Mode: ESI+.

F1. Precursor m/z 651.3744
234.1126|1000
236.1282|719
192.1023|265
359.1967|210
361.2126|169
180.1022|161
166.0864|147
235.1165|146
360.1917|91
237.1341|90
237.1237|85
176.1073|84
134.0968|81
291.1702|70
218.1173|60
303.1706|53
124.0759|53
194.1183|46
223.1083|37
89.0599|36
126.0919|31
Tentative composition C33H56NaO11+. Another ion of the same compound would help confirm this. Much of the strong signal is not assigned to this ion. It comes off at 4.0 min.

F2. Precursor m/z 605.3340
303.1703|1000 (C17H23N2O3+)
301.1548|616 (C17H21N2O3+)
302.1623|274 (C17H22N2O3+•)
243.1493|264 (C15H19N2O+)
180.1023|167 (C10H14NO2+)
304.1739|167
166.0865|94 (C9H12NO2+)
287.1389|48 (C16H19N2O3+)
244.1531|42
Ion C34H45N4O6+, likely [2M+H]+ of C17H22N2O3; structure open. Another ion of the same compound would help confirm this. It comes off at 4.0 min.

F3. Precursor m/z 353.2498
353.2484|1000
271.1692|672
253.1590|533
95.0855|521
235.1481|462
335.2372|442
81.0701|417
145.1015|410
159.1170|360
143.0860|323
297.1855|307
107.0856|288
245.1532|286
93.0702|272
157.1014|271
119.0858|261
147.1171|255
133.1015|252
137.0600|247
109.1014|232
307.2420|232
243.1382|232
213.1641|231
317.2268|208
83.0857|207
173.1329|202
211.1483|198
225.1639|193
Fragments with one fitting formula: 173.1329 C13H17+, 147.1171 C11H15+, 145.1015 C11H13+, 143.0860 C11H11+, 137.0600 C8H9O2+, 133.1015 C10H13+, 119.0858 C9H11+, 109.1014 C8H13+, 107.0856 C8H11+, 95.0855 C7H11+, 93.0702 C7H9+, 83.0857 C6H11+, 81.0701 C6H9+. No formula scored well. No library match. It comes off at 4.0 min.

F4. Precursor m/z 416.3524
416.3525|1000 (precursor)
230.1211|250
161.1326|106 (C12H17+)
216.1054|104
165.0912|78 (C10H13O2+)
255.2108|76 (C19H27+ (loss of C8H19NO2))
398.3412|70 (C27H44NO+ (loss of H2O))
273.2216|63 (C19H29O+ (loss of C8H17NO))
288.1265|60
130.0503|60
294.1367|57
95.0856|54 (C7H11+)
109.1013|54 (C8H13+)
245.0479|49
81.0701|48 (C6H9+)
145.1016|46 (C11H13+)
242.1208|46
135.1171|42 (C10H15+)
107.0856|42 (C8H11+)
184.1157|38
211.1331|38
159.1169|38 (C12H15+)
147.1171|36 (C11H15+)
126.1280|35 (C8H16N+)
121.1014|35 (C9H13+)
93.0700|33 (C7H9+)
147.0655|31
129.0548|29
[M+H]+ of C27H45NO2; best candidate, uncertain: Tomatidine, CC1CCC2(NC1)OC1CC3C4CCC5CC(O)CCC5(C)C4CCC3(C)C1C2C. Likely class: Steroids and steroid derivatives. It comes off at 4.0 min.
Possible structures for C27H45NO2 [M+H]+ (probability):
66% Tomatidine, CC1CCC2(NC1)OC1CC3C4CCC5CC(O)CCC5(C)C4CCC3(C)C1C2C
4% CC1=C(CCC(C)CN)OC2CC3C4CCC5CC(O)CCC5(C)C4CCC3(C)C12
3% COC1CCC2C(CCC3C2CCC2(C)C3CC3OC4(CCC(C)CN4)C(C)C32)C1
27% other

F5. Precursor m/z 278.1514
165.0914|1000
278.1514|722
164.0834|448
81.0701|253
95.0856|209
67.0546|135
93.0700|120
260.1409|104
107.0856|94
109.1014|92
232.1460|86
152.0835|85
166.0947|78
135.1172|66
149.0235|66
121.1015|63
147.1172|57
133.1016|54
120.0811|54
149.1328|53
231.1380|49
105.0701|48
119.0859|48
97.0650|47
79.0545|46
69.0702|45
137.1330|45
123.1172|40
Precursor loses H2O to 260.1409. Formula candidates: C12H25NO4P+ (96% of fragment height). If right, neutral C12H24NO4P, [M+H]+. If C12H25NO4P+: peaks explained: 260.1409 C12H23NO3P+, 149.1328 C11H17+, 147.1172 C11H15+, 137.1330 C10H17+, 135.1172 C10H15+, 133.1016 C10H13+, 121.1015 C9H13+, 120.0811 C8H10N+, 119.0859 C9H11+, 109.1014 C8H13+, 107.0856 C8H11+, 105.0701 C8H9+, 97.0650 C6H9O+, 95.0856 C7H11+, 93.0700 C7H9+, 81.0701 C6H9+, 79.0545 C6H7+, 69.0702 C5H9+, 67.0546 C5H7+. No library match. It comes off at 4.1 min.

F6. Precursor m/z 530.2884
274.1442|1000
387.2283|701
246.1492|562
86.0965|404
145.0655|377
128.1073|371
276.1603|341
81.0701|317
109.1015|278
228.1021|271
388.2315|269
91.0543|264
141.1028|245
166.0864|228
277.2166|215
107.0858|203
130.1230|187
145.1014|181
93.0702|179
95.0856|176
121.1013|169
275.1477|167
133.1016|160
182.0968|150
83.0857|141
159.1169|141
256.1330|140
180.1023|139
Fragments with one fitting formula: 159.1169 C12H15+, 145.1014 C11H13+, 141.1028 C7H13N2O+, 133.1016 C10H13+, 130.1230 C7H16NO+, 128.1073 C7H14NO+, 121.1013 C9H13+, 109.1015 C8H13+, 107.0858 C8H11+, 95.0856 C7H11+, 93.0702 C7H9+, 91.0543 C7H7+, 86.0965 C5H12N+, 83.0857 C6H11+, 81.0701 C6H9+. No formula scored well. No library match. It comes off at 4.1 min.

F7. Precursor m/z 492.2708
100.0758|1000 (C5H10NO+)
333.1809|580 (C18H25N2O4+ (loss of C7H13NO3))
456.3469|161
86.0965|140 (C5H12N+)
118.0864|137 (C5H12NO2+)
81.0701|136 (C6H9+)
109.1014|130 (C8H13+)
334.1843|128
95.0856|122 (C7H11+)
107.0856|120 (C8H11+)
243.1494|114 (C15H19N2O+)
58.0656|108 (C3H8N+)
147.1172|108 (C11H15+)
101.0599|96 (C5H9O2+)
287.1756|96 (C17H23N2O2+)
289.1550|93 (C16H21N2O3+)
174.0916|82 (C11H12NO+)
135.1172|76 (C10H15+)
119.0859|75 (C9H11+)
121.1014|75 (C9H13+)
69.0702|71 (C5H9+)
133.1016|68 (C10H13+)
169.1337|68 (C9H17N2O+)
132.1023|66 (C6H14NO2+)
143.1070|65 (C8H15O2+)
158.1177|65 (C8H16NO2+)
145.1014|64 (C11H13+)
259.1807|62 (C16H23N2O+)
Tentative composition C25H38N3O7+. It comes off at 4.1 min.

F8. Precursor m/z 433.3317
309.1237|1000
81.0701|309 (C6H9+)
109.1014|291 (C8H13+)
397.3100|218 (C27H41O2+ (loss of 2 H2O))
95.0857|193 (C7H11+)
107.0857|174 (C8H11+)
145.1017|167 (C11H13+)
133.1015|162 (C10H13+)
121.1014|149 (C9H13+)
213.1641|134 (C16H21+)
93.0700|134 (C7H9+)
379.2996|130 (C27H39O+ (loss of 3 H2O))
159.1171|128 (C12H15+)
119.0857|123 (C9H11+)
310.1269|109
149.1327|102 (C11H17+)
171.1172|98 (C13H15+)
83.0857|97 (C6H11+)
135.1173|96 (C10H15+)
131.0860|95 (C10H11+)
69.0702|95 (C5H9+)
85.0649|94 (C5H9O+)
253.1952|92
67.0547|89 (C5H7+)
231.1749|89 (C16H23O+)
147.1172|86 (C11H15+)
105.0702|84 (C8H9+)
169.1016|80 (C13H13+)
The ion is C27H45O4+. Likely class: Steroids and steroid derivatives. It comes off at 4.1 min.

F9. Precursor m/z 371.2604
355.2633|1000
371.2582|683 (precursor)
353.2482|635 (C24H33O2+ (loss of H2O))
81.0701|461 (C6H9+)
95.0856|449 (C7H11+)
107.0857|319 (C8H11+)
121.1014|297 (C9H13+)
109.1014|296 (C8H13+)
161.1325|286 (C12H17+)
159.1171|264 (C12H15+)
133.1016|255 (C10H13+)
145.1015|251 (C11H13+)
67.0547|247 (C5H7+)
119.0858|221 (C9H11+)
147.1173|221 (C11H15+)
301.2162|220 (C20H29O2+ (loss of C4H6O))
173.1328|213 (C13H17+ (loss of C11H18O3))
105.0701|208 (C8H9+)
131.0859|199 (C10H11+)
93.0699|190 (C7H9+)
55.0548|188 (C4H7+)
157.1014|178 (C12H13+)
149.1328|171 (C11H17+)
184.0763|168
354.2514|163
123.0808|159 (C8H11O+)
135.1172|158 (C10H15+)
101.0599|158 (C5H9O2+)
The ion is C24H35O3+. Likely class: Steroids and steroid derivatives. It comes off at 4.1 min.

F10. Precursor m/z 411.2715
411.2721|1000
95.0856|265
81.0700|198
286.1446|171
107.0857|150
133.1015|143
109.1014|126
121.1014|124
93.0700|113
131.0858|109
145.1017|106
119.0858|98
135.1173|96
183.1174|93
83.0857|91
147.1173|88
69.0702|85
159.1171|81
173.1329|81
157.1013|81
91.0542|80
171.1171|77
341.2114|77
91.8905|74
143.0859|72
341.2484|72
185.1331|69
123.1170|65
Fragments with one fitting formula: 173.1329 C13H17+, 171.1171 C13H15+, 159.1171 C12H15+, 157.1013 C12H13+, 147.1173 C11H15+, 145.1017 C11H13+, 143.0859 C11H11+, 135.1173 C10H15+, 133.1015 C10H13+, 131.0858 C10H11+, 123.1170 C9H15+, 121.1014 C9H13+, 119.0858 C9H11+, 109.1014 C8H13+, 107.0857 C8H11+, 95.0856 C7H11+, 93.0700 C7H9+, 91.0542 C7H7+, 83.0857 C6H11+, 81.0700 C6H9+, 69.0702 C5H9+. No formula scored well. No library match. It comes off at 4.1 min.

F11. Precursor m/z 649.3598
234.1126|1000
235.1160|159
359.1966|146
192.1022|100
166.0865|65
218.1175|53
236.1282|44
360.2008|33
Formula candidates: C36H49N4O7+ (100% of fragment height). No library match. It comes off at 4.1 min.

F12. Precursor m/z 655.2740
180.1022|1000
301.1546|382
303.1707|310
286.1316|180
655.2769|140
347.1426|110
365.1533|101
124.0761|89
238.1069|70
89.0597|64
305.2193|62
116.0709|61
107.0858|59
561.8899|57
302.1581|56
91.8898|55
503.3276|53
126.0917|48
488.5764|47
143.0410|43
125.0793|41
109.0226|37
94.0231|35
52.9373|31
Fragments with one fitting formula: 124.0761 C7H10NO+, 116.0709 C5H10NO2+, 107.0858 C8H11+, 89.0597 C4H9O2+. No formula scored well. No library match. It comes off at 4.1 min.

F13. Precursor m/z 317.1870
317.1862|1000 (precursor)
257.1649|737 (C16H21N2O+ (loss of C2H4O2))
258.1685|152
194.1182|96 (C11H16NO2+ (loss of C7H9NO))
95.0856|96 (C7H11+)
180.1024|87 (C10H14NO2+ (loss of C8H11NO))
105.0700|72 (C8H9+)
107.0856|71 (C8H11+)
133.1016|66 (C10H13+ (loss of C8H12N2O3))
81.0701|65 (C6H9+)
121.1015|65 (C9H13+ (loss of C9H12N2O3))
93.0700|59 (C7H9+)
145.1014|56 (C11H13+ (loss of C7H12N2O3))
67.0546|53 (C5H7+)
119.0859|50 (C9H11+ (loss of C9H14N2O3))
228.1260|50
257.1283|47 (C15H17N2O2+ (loss of C3H8O))
197.0450|47
147.1172|47 (C11H15+ (loss of C7H10N2O3))
162.0915|47 (C10H12NO+ (loss of C8H13NO2))
138.0917|47 (C8H12NO+ (loss of C10H13NO2))
109.1014|45 (C8H13+)
237.1850|45
288.1471|45
244.1576|45
263.2006|45
135.1172|43 (C10H15+ (loss of C8H10N2O3))
69.0703|43 (C5H9+)
Ion C18H25N2O3+, likely [M+H]+ of C18H24N2O3; structure open. It comes off at 4.1 min.

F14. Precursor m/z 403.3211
385.3103|1000 (C26H41O2+ (loss of H2O))
129.0913|325 (C7H13O2+)
386.3138|320
145.1015|314 (C11H13+)
95.0856|298 (C7H11+)
253.1951|282
159.1170|253 (C12H15+)
135.1171|219 (C10H15+)
107.0857|212 (C8H11+)
121.1014|205 (C9H13+)
349.2896|197 (C26H37+ (loss of 3 H2O))
109.1015|188 (C8H13+)
213.1642|182 (C16H21+ (loss of C10H22O3))
367.2999|182 (C26H39O+ (loss of 2 H2O))
81.0701|178 (C6H9+)
227.1797|175 (C17H23+ (loss of C9H20O3))
161.1326|167 (C12H17+)
147.1171|163 (C11H15+)
119.0858|163 (C9H11+)
133.1015|159 (C10H13+)
241.1952|153 (C18H25+ (loss of C8H18O3))
239.1796|149
215.1797|149 (C16H23+ (loss of C10H20O3))
403.3209|147 (precursor)
201.1643|143 (C15H21+)
111.0806|142 (C7H11O+)
105.0701|138 (C8H9+)
93.0700|135 (C7H9+)
Tentatively CC(CCC(O)CCO)C1CCC2C3C(O)CC4CC(O)CCC4(C)C3CC(O)C12C or a related isomer (C26H46O5, [M+H-2H2O]+). Likely class: Steroids and steroid derivatives. It comes off at 4.1 min.

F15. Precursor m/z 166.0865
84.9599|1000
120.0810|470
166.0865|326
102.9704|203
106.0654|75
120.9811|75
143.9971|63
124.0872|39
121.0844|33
The ion is C9H12NO2+. Much of the strong signal is not assigned to this ion. It comes off at 4.2 min.

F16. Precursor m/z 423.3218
353.2477|1000
114.0916|899 (C6H12NO+)
371.2584|807
131.1183|770 (C6H15N2O+)
405.3114|727 (C24H41N2O3+ (loss of H2O))
257.1902|579
157.0970|536 (C7H13N2O2+)
115.0868|482 (C5H11N2O+)
81.0701|365 (C6H9+)
145.1016|347 (C11H13+)
130.0655|323 (C9H8N+)
95.0856|294 (C7H11+)
67.0546|281 (C5H7+)
387.3012|274 (C24H39N2O2+ (loss of 2 H2O))
297.1504|251
389.2690|246
131.0859|243 (C10H11+)
335.2373|221
93.0700|216 (C7H9+)
406.3150|201
245.1535|196
121.1014|186 (C9H13+)
109.1013|185 (C8H13+)
229.1949|178 (C17H25+ (loss of C7H18N2O4))
72.0811|171 (C4H10N+)
296.1480|169
119.0858|159 (C9H11+)
135.0807|156 (C9H11O+)
Tentative composition C24H43N2O4+. It comes off at 4.2 min.

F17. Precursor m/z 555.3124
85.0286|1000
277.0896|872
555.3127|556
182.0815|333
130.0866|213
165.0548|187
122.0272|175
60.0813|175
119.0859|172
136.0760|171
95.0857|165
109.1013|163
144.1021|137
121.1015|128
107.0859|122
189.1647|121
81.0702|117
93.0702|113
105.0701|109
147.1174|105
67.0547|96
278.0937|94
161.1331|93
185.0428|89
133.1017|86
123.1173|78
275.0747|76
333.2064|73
Fragments with one fitting formula: 161.1331 C12H17+, 147.1174 C11H15+, 144.1021 C7H14NO2+, 136.0760 C8H10NO+, 133.1017 C10H13+, 130.0866 C6H12NO2+, 123.1173 C9H15+, 121.1015 C9H13+, 119.0859 C9H11+, 109.1013 C8H13+, 107.0859 C8H11+, 105.0701 C8H9+, 95.0857 C7H11+, 93.0702 C7H9+, 85.0286 C4H5O2+, 81.0702 C6H9+, 67.0547 C5H7+, 60.0813 C3H10N+. No formula scored well. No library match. It comes off at 4.2 min.

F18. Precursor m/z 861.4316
442.2104|1000
202.0845|326 (C10H13NNaO2+)
317.1262|275 (C18H18N2NaO2+)
443.2135|232
313.1521|133
325.1523|133
188.0685|79 (C9H11NNaO2+)
343.1654|77
344.1738|66 (C20H23N3NaO+)
180.1022|63 (C10H14NO2+)
91.8889|56
130.0653|54 (C9H8N+)
189.0765|47
318.1301|46
147.0659|40
146.0580|35
Tentative composition C50H58N6NaO6+. It comes off at 4.2 min.

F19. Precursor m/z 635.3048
345.1447|1000 (C18H21N2O5+)
180.1022|366 (C10H14NO2+)
346.1484|214
303.1705|110 (C17H23N2O3+)
202.0843|108
223.1080|50 (C11H15N2O3+)
315.1687|42
313.1529|41
181.1054|34
124.0761|31
Ion C34H43N4O8+, likely [M+H]+ of C34H42N4O8; structure open. Likely class: Tetrapyrroles and derivatives. It comes off at 4.2 min.

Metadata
Source: Homo sapiens
Instrument: Q Exactive
Preparation in this study: Fecal samples analysed by untargeted LC-MS on a Q Exactive.
Run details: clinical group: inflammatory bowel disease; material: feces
Dataset: IBD Stool Samples Metabolomics
Keywords: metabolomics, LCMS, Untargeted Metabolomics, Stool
